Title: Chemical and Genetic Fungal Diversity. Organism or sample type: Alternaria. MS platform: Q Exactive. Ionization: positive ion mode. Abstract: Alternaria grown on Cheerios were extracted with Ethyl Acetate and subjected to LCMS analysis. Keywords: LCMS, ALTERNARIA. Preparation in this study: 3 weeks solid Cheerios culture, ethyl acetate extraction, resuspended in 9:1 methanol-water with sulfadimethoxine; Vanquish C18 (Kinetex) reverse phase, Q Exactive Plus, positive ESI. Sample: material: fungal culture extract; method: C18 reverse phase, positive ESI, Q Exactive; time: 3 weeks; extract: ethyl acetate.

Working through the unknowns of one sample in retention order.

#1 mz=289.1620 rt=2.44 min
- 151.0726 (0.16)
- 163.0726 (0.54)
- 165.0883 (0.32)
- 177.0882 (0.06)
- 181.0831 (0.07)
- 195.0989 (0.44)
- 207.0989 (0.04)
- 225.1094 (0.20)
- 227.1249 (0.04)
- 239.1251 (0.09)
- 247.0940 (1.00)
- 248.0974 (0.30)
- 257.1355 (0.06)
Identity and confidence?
Best ion formula, uncertain: C10H21N6O4+.

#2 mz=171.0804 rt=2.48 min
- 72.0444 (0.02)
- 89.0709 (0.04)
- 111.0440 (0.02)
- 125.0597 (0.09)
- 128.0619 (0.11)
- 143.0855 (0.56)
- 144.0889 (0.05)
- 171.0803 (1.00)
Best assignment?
Ion C12H11O+, likely [M+H]+ of C12H10O; structure open. (p = 0.86).
Peak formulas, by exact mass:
  m/z 128.0619 C10H8+•
  m/z 143.0855 C11H11+
  m/z 171.0803 C12H11O+ (precursor)

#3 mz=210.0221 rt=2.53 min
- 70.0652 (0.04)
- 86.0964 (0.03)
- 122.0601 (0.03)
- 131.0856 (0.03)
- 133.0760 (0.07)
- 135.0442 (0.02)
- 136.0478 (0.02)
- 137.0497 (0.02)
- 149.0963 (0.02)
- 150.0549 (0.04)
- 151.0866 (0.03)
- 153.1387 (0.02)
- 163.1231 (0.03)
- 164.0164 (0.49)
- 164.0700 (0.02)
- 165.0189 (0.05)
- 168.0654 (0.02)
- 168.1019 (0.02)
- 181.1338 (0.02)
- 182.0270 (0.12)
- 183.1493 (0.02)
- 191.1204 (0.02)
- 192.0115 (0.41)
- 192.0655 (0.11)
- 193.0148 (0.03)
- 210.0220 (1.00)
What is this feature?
Best ion formula, uncertain: C9H8NO3S+. (p = 0.50).
Peak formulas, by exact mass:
  m/z 122.0601 C7H8NO+
  m/z 150.0549 C8H8NO2+
  m/z 164.0164 C8H6NOS+
  m/z 182.0270 C8H8NO2S+
  m/z 192.0115 C9H6NO2S+
  m/z 210.0220 C9H8NO3S+ (precursor)

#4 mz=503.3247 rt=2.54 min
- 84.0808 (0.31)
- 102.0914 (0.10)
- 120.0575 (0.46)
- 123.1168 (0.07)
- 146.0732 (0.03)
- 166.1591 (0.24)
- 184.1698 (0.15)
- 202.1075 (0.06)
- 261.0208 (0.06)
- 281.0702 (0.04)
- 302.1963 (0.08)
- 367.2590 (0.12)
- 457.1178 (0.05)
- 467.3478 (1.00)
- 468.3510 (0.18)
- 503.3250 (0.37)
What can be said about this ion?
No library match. No formula scored well. Mass differences fit HCl to 467.3478. Low-mass fragments fit 166.1591 C11H20N+, 123.1168 C9H15+, 102.0914 C5H12NO+, 84.0808 C5H10N+. Possible markers: 84.0808 (lysine or pipecolate immonium).

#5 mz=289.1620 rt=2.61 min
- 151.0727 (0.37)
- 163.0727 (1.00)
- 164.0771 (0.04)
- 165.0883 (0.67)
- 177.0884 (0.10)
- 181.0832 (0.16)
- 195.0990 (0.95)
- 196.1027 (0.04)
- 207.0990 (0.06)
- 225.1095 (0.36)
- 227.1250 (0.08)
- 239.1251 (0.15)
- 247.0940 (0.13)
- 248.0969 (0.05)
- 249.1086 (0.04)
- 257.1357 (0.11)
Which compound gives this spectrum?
Best ion formula, uncertain: C10H21N6O4+. (p = 0.81).
Peak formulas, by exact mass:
  m/z 177.0884 C7H9N6+
  m/z 195.0990 C7H11N6O+
  m/z 207.0990 C8H11N6O+
  m/z 225.1095 C8H13N6O2+
  m/z 227.1250 C8H15N6O2+
  m/z 239.1251 C9H15N6O2+
  m/z 257.1357 C9H17N6O3+

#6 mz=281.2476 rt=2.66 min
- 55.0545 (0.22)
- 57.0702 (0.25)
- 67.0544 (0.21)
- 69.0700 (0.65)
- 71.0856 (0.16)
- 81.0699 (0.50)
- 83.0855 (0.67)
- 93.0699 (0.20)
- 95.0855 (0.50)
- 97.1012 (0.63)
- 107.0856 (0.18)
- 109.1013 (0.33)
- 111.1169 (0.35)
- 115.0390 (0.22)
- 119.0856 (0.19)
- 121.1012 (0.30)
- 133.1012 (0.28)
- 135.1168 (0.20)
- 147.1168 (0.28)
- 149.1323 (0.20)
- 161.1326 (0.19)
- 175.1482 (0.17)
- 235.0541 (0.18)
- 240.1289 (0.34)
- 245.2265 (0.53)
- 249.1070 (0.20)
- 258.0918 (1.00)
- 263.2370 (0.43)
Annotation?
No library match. No formula scored well. Mass differences fit H2O to 263.2370, 2 H2O to 245.2265. Low-mass fragments fit 149.1323 C11H17+, 135.1168 C10H15+, 121.1012 C9H13+, 111.1169 C8H15+, 109.1013 C8H13+, 107.0856 C8H11+, 97.1012 C7H13+, 95.0855 C7H11+, 93.0699 C7H9+, 83.0855 C6H11+, 81.0699 C6H9+, 71.0856 C5H11+, 69.0700 C5H9+, 67.0544 C5H7+, 57.0702 C4H9+, 55.0545 C4H7+.

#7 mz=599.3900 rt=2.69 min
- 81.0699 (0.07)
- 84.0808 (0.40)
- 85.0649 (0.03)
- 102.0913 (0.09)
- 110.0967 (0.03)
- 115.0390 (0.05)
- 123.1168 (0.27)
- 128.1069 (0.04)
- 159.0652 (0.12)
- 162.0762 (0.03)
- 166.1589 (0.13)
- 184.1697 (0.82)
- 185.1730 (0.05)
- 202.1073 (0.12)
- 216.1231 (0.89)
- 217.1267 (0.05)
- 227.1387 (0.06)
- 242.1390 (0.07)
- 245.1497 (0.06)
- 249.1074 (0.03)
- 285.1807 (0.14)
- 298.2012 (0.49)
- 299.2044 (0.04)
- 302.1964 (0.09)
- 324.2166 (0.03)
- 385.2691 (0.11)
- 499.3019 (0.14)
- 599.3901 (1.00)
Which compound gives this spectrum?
Best ion formula, uncertain: C31H55N2O9+. (p = 0.67).
Peak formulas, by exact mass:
  m/z 81.0699 C6H9+
  m/z 84.0808 C5H10N+
  m/z 102.0913 C5H12NO+
  m/z 115.0390 C5H7O3+
  m/z 123.1168 C9H15+
  m/z 159.0652 C7H11O4+
  m/z 166.1589 C11H20N+
  m/z 184.1697 C11H22NO+
  m/z 202.1073 C9H16NO4+
  m/z 216.1231 C10H18NO4+
  m/z 227.1387 C11H19N2O3+
  m/z 242.1390 C12H20NO4+
  m/z 245.1497 C11H21N2O4+
  m/z 285.1807 C14H25N2O4+
  m/z 298.2012 C16H28NO4+
  m/z 302.1964 C15H28NO5+
  m/z 385.2691 C20H37N2O5+
  m/z 499.3019 C25H43N2O8+
  m/z 599.3901 C31H55N2O9+ (precursor)

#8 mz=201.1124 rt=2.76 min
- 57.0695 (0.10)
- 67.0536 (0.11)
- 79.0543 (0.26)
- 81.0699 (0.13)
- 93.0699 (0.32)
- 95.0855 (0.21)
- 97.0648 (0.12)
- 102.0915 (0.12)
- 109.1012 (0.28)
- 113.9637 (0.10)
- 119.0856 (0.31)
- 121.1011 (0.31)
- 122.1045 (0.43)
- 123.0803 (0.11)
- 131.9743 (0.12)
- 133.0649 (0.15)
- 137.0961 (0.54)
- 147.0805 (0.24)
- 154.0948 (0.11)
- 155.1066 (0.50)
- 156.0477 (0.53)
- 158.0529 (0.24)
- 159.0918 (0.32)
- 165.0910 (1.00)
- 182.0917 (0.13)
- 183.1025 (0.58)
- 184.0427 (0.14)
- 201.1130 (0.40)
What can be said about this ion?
Ion C10H17O4+, likely [M+H]+ of C10H16O4; structure open. (p = 0.89).
Peak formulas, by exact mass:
  m/z 57.0695 C4H9+
  m/z 67.0536 C5H7+
  m/z 79.0543 C6H7+
  m/z 81.0699 C6H9+
  m/z 93.0699 C7H9+
  m/z 95.0855 C7H11+
  m/z 97.0648 C6H9O+
  m/z 109.1012 C8H13+
  m/z 119.0856 C9H11+
  m/z 121.1011 C9H13+
  m/z 123.0803 C8H11O+
  m/z 133.0649 C9H9O+
  m/z 137.0961 C9H13O+
  m/z 147.0805 C10H11O+
  m/z 155.1066 C9H15O2+
  m/z 165.0910 C10H13O2+
  m/z 183.1025 C10H15O3+
  m/z 201.1130 C10H17O4+ (precursor)

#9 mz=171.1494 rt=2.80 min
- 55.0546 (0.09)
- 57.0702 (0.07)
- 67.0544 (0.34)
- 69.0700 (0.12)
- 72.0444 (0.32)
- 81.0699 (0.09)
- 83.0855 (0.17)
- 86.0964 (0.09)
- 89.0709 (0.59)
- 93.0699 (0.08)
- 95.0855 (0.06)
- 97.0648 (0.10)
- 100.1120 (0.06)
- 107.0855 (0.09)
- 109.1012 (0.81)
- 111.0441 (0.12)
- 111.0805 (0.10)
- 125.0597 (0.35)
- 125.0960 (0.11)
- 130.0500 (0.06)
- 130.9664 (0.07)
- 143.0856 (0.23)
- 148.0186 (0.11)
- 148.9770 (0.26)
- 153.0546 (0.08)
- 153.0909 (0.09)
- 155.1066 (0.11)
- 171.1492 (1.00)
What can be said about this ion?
Ion C9H19N2O+, likely [M+H]+ of C9H18N2O; structure open. (p = 0.85).
Peak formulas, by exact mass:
  m/z 55.0546 C4H7+
  m/z 57.0702 C4H9+
  m/z 67.0544 C5H7+
  m/z 69.0700 C5H9+
  m/z 72.0444 C3H6NO+
  m/z 81.0699 C6H9+
  m/z 83.0855 C6H11+
  m/z 86.0964 C5H12N+
  m/z 89.0709 C3H9N2O+
  m/z 93.0699 C7H9+
  m/z 95.0855 C7H11+
  m/z 97.0648 C6H9O+
  m/z 100.1120 C6H14N+
  m/z 107.0855 C8H11+
  m/z 109.1012 C8H13+
  m/z 111.0805 C7H11O+
  m/z 125.0960 C8H13O+
  m/z 171.1492 C9H19N2O+ (precursor)

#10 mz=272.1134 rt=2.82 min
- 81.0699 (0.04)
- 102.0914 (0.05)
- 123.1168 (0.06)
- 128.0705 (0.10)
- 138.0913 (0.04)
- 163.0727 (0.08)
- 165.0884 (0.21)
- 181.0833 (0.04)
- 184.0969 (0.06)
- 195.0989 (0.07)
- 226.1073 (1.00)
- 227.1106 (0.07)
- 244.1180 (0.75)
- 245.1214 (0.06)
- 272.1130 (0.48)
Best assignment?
Best ion formula, uncertain: C12H18NO6+. A better scan would help confirm this. (p = 0.73).
Peak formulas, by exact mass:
  m/z 102.0914 C5H12NO+
  m/z 123.1168 C9H15+
  m/z 128.0705 C6H10NO2+
  m/z 138.0913 C8H12NO+
  m/z 184.0969 C9H14NO3+
  m/z 226.1073 C11H16NO4+
  m/z 244.1180 C11H18NO5+
  m/z 272.1130 C12H18NO6+ (precursor)

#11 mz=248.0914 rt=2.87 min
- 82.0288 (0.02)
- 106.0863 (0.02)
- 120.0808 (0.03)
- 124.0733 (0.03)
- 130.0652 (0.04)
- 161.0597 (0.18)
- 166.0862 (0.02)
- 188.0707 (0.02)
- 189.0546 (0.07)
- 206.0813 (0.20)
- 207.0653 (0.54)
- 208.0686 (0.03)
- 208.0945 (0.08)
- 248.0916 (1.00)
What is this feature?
The ion is C13H14NO4+. A better scan would help confirm this. (p = 0.90).
Peak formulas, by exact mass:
  m/z 120.0808 C8H10N+
  m/z 130.0652 C9H8N+
  m/z 161.0597 C10H9O2+
  m/z 189.0546 C11H9O3+
  m/z 206.0813 C11H12NO3+
  m/z 207.0653 C11H11O4+
  m/z 248.0916 C13H14NO4+ (precursor)

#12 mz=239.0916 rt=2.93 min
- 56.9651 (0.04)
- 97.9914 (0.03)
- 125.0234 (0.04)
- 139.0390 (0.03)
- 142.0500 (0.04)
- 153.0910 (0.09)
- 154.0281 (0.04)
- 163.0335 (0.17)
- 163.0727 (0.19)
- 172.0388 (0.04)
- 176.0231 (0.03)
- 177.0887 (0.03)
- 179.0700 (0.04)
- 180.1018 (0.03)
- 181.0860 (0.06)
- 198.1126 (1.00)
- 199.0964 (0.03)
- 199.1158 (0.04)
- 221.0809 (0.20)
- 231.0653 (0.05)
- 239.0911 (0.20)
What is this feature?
Ion C12H15O5+, likely [M+H]+ of C12H14O5; structure open. Much of the strong signal is not assigned to this ion.

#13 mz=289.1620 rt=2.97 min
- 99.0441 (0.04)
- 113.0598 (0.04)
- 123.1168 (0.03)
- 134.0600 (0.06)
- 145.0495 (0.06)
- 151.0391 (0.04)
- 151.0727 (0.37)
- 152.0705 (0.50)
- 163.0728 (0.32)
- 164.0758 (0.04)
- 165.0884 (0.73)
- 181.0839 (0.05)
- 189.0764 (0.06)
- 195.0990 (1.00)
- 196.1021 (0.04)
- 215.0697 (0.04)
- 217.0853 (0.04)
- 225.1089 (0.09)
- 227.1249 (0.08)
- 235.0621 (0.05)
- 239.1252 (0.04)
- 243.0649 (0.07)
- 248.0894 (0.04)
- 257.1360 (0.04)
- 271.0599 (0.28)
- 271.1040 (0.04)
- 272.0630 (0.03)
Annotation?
Best ion formula, uncertain: C10H21N6O4+. (p = 0.50).
Possible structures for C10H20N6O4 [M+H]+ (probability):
  0.15 COCN(CO)c1nc(N)nc(N(COC)COC)n1
  0.85 none of these
Peak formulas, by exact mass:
  m/z 99.0441 C5H7O2+
  m/z 145.0495 C6H9O4+
  m/z 189.0764 C9H9N4O+
  m/z 195.0990 C7H11N6O+
  m/z 225.1089 C8H13N6O2+
  m/z 227.1249 C8H15N6O2+

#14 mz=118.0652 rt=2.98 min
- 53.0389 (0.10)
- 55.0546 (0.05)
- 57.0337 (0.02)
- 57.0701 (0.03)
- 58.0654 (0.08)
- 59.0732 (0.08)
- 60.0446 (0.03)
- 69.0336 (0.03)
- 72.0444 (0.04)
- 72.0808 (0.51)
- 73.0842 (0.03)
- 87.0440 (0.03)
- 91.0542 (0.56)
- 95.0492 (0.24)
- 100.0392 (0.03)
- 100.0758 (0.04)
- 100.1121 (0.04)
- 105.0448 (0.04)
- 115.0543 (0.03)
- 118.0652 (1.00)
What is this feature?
Best ion formula, uncertain: C8H8N+. May be an in-source fragment.

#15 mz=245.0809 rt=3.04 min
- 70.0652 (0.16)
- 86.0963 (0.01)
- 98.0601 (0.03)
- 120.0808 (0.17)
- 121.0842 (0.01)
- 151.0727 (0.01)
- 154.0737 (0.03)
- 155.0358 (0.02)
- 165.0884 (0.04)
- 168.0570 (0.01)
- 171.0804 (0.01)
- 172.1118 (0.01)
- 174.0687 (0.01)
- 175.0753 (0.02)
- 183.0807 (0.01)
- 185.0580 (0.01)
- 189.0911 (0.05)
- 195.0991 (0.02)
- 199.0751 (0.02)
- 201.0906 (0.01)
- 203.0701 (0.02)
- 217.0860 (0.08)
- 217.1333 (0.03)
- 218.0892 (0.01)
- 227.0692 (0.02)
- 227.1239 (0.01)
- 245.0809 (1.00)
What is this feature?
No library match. No formula scored well. Mass differences fit CO to 217.0860, C2H2O to 203.0701, CH2O2 to 199.0751. Low-mass fragments fit 98.0601 C5H8NO+, 70.0652 C4H8N+. Possible markers: 70.0652 (proline immonium).

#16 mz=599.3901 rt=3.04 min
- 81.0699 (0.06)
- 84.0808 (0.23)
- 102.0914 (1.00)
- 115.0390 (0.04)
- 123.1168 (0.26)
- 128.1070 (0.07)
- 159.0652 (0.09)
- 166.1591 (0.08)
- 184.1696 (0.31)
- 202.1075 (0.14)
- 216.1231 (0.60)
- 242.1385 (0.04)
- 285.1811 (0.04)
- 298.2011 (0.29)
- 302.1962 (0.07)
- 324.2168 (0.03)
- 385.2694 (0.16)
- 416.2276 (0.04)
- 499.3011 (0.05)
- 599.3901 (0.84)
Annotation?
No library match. Candidate ion formulas, none certain: C31H55N2O9+ 0.66. If C31H55N2O9+: assigned ions: 499.3011 C25H43N2O8+, 416.2276 C20H34NO8+, 385.2694 C20H37N2O5+, 302.1962 C15H28NO5+, 298.2011 C16H28NO4+, 216.1231 C10H18NO4+, 202.1075 C9H16NO4+, 184.1696 C11H22NO+, 166.1591 C11H20N+, 159.0652 C7H11O4+, 128.1070 C7H14NO+, 123.1168 C9H15+, 102.0914 C5H12NO+, 84.0808 C5H10N+, 81.0699 C6H9+.

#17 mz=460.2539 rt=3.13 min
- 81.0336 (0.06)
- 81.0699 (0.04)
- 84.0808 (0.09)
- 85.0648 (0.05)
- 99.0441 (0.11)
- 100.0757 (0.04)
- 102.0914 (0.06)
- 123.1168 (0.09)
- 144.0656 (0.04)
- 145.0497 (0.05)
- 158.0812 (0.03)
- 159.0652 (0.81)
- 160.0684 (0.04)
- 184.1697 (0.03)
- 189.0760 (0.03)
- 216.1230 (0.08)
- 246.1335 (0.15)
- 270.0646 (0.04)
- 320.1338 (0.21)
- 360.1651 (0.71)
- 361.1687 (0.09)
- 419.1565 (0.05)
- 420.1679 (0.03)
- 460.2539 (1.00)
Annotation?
Ion C22H38NO9+, likely [M+H]+ of C22H37NO9; structure open. (p = 0.78).
Possible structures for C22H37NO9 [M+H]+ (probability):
  0.18 COC(=O)CCC(=O)OCCOC(=O)CCC(=O)OCCN1C(C)(C)CC(O)CC1(C)C (in silico)
  0.82 none of these
Peak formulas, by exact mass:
  m/z 81.0336 C5H5O+
  m/z 81.0699 C6H9+
  m/z 84.0808 C5H10N+
  m/z 85.0648 C5H9O+
  m/z 99.0441 C5H7O2+
  m/z 100.0757 C5H10NO+
  m/z 102.0914 C5H12NO+
  m/z 123.1168 C9H15+
  m/z 144.0656 C6H10NO3+
  m/z 145.0497 C6H9O4+
  m/z 159.0652 C7H11O4+
  m/z 184.1697 C11H22NO+
  m/z 216.1230 C10H18NO4+
  m/z 246.1335 C11H20NO5+
  m/z 320.1338 C13H22NO8+
  m/z 360.1651 C16H26NO8+
  m/z 460.2539 C22H38NO9+ (precursor)

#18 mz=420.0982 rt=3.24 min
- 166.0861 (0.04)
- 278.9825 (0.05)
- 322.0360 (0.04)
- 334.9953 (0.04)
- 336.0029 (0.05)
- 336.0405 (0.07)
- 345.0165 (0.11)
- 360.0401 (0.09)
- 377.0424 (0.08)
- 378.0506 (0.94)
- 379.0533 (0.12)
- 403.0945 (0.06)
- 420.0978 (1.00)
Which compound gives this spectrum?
Likely iron adduct ion: FeC18H24N2O6+. (p = 0.83)

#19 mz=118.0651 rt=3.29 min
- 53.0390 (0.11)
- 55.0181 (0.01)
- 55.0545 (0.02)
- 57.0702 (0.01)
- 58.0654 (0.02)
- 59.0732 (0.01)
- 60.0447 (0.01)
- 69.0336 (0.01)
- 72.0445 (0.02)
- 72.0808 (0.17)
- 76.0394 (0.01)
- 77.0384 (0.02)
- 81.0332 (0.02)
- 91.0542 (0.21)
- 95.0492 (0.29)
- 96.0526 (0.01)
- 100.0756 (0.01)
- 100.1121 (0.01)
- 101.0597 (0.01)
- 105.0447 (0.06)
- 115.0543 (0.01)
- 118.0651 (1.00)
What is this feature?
Best ion formula, uncertain: C8H8N+.
